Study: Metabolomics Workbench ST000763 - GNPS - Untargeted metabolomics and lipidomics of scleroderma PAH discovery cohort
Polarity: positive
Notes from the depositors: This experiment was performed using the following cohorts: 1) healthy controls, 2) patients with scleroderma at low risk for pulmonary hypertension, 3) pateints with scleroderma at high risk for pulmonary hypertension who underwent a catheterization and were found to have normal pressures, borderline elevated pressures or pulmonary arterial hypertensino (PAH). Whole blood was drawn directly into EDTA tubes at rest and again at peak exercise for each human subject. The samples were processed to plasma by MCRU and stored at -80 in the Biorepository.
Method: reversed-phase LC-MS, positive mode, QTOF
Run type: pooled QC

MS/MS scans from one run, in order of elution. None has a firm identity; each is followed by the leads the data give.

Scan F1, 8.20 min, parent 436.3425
strong (>30%): 149.0220 391.2846 [C24H39O4+ loss of C2H7N] 436.3412 [C26H46NO4+ precursor]
medium (5-30%): 71.0882 113.1368 167.0346 [C8H7O4+] 279.1575 [C16H23O4+] 419.3058
weak (<5%): 100.1122 121.0265 266.1195 352.2032 353.2091 353.2263 354.3785 419.3145 419.3376
Result: C26H46NO4+; most likely C26H42O4 as [M+NH4]+. No structure assigned. Likely class: Benzene and substituted derivatives. This scan alone may not settle the call. Confidence 0.81.

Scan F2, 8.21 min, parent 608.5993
strong (>30%): 236.2374 [C16H30N+] 590.5887 [C39H76NO2+ loss of H2O] 608.5975 [C39H78NO3+ precursor]
medium (5-30%): 250.2545 [C17H32N+] 572.5780 [C39H74NO+ loss of 2 H2O]
weak (<5%): 224.2371 254.2485 [C16H32NO+] 560.5760
Result: Tentatively the lipid Cer 39:1;O2 (C39H77NO3, [M+H]+). Confidence 0.62.

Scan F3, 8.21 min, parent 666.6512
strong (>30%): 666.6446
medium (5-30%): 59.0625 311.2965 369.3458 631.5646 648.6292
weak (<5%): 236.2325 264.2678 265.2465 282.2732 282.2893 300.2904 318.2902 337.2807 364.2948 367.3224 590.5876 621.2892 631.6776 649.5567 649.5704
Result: Likely inorganic or metal-containing ion. This scan alone may not settle the call. Confidence 0.75.

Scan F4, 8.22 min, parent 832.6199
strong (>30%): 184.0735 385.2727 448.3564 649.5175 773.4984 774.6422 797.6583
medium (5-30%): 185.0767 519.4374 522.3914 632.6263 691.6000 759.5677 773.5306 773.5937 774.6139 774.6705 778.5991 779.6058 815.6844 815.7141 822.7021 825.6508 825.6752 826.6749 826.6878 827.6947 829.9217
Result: Composition C49H87NO7P+; not identified further. This scan alone may not settle the call.

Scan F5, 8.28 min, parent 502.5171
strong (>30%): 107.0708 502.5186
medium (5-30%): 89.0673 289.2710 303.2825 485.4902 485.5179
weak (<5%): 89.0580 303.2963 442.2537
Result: Precursor loses NH3 to 485.4902. Fragments with one fitting formula: 107.0708 C4H11O3+.

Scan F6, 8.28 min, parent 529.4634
strong (>30%): 259.1693 [C17H23O2+] 529.4624 [C35H61O3+ precursor]
medium (5-30%): 147.0445 [C9H7O2+] 165.0543 [C9H9O3+] 203.1078 [C13H15O2+] 221.1187 [C13H17O3+] 277.1787 [C17H25O3+] 473.4007 [C31H53O3+ loss of C4H8]
weak (<5%): 188.0856 469.3110
Result: [M+H]+ of C35H60O3; a weak lead is CCCCCCCCCCCCCCCCCCOC(=O)C=Cc1cc(C(C)(C)C)c(O)c(C(C)(C)C)c1 or something close to it. Confidence 0.67.
Structure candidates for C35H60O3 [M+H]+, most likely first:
67% CCCCCCCCCCCCCCCCCCOC(=O)C=Cc1cc(C(C)(C)C)c(O)c(C(C)(C)C)c1
33% not listed

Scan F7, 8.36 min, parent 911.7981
strong (>30%): 794.6873 [C48H92NO7+] 853.6842 911.7973 [C54H107N2O8+ precursor]
medium (5-30%): 184.0733 264.2691 [C18H34N+] 614.6229 [C42H80NO+] 632.6345 [C42H82NO2+] 812.6984 [C48H94NO8+ loss of C6H13N] 852.6877
weak (<5%): 650.6454 837.6779
Result: Ion formula probably C54H107N2O8+. Confidence 0.85.

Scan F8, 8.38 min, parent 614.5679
strong (>30%): 579.5357 [C37H71O4+ loss of H2O + NH3]
medium (5-30%): 313.2738 [C19H37O3+] 341.3063 [C21H41O3+] 614.5728 [C37H76NO5+ precursor]
weak (<5%): 100.1125 327.2912 597.5457
Result: Ion formula probably C37H76NO5+.

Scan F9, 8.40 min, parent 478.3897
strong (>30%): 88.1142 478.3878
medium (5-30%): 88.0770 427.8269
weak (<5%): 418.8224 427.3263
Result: Ion formula probably C29H52NO4+. This scan alone may not settle the call. Some main peaks are unassigned, so the spectrum may be mixed.

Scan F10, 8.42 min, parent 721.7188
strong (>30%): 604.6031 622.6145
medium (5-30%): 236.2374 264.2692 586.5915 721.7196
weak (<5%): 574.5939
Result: Formula candidates: C46H93N2O3+, score 0.31.

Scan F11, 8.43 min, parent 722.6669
strong (>30%): 605.6083 623.6182
medium (5-30%): 236.2383 [C16H30N+] 264.2692 [C18H34N+] 369.3522 [C27H45+] 587.5974 604.6026 [C40H78NO2+] 622.6125 [C40H80NO3+] 722.6773
weak (<5%): 100.1130 237.2405 265.2730 319.2256 575.5923 607.5737 687.5671
Result: Ion formula probably C45H88NO5+. Confidence 0.57.

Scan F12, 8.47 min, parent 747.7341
strong (>30%): 630.6191 [C42H80NO2+] 648.6285 [C42H82NO3+ loss of C6H13N]
medium (5-30%): 262.2533 [C18H32N+] 264.2689 [C18H34N+] 612.6036 747.7314 [C48H95N2O3+ precursor]
weak (<5%): 600.6110
Result: Tentatively the lipid Cer 48:3;O2 (C48H91NO3, [M+NH4]+). Confidence 0.64.

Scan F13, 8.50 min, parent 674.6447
strong (>30%): 656.6382 [C44H82NO2+ loss of H2O] 674.6359
medium (5-30%): 262.2518 [C18H32N+] 264.2675 [C18H34N+] 290.2859 [C20H36N+] 638.6196
weak (<5%): 292.2996
Result: Tentatively the lipid Cer 44:3;O2 (C44H83NO3, [M+H]+). Confidence 0.54.

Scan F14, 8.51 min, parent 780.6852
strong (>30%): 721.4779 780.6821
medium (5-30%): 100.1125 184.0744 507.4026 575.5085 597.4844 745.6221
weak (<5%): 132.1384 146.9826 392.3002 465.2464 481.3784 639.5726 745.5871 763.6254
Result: Fragments with one fitting formula: 132.1384 C7H18NO+, 100.1125 C6H14N+.

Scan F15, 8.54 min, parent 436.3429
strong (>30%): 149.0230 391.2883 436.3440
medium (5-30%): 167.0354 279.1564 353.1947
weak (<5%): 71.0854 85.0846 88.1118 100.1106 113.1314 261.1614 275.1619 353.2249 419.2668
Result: Ion formula probably C26H46NO4+. This scan alone may not settle the call.

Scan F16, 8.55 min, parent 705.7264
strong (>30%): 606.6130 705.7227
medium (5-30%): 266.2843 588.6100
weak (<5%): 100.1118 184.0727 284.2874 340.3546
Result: Formula candidates: C51H93+, score 0.15; C46H93N2O2+, score 0.11.

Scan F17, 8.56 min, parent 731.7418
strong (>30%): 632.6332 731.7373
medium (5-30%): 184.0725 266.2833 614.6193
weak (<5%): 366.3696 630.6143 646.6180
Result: Formula candidates: C48H95N2O2+, score 0.31.

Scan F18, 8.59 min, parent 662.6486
strong (>30%): 644.6365 [C43H82NO2+ loss of H2O] 662.6434 [C43H84NO3+ precursor]
medium (5-30%): 264.2684 [C18H34N+] 278.2845 [C19H36N+] 626.6244 [C43H80NO+ loss of 2 H2O]
weak (<5%): 282.2830 296.2973 440.3819 462.3578 614.6194
Result: Tentatively the lipid Cer 43:2;O2 (C43H83NO3, [M+H]+). Confidence 0.58.

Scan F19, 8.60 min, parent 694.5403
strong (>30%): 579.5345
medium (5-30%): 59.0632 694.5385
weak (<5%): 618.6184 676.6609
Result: Composition C37H77NO8P+; not identified further. Another ion of the same compound would help confirm this.
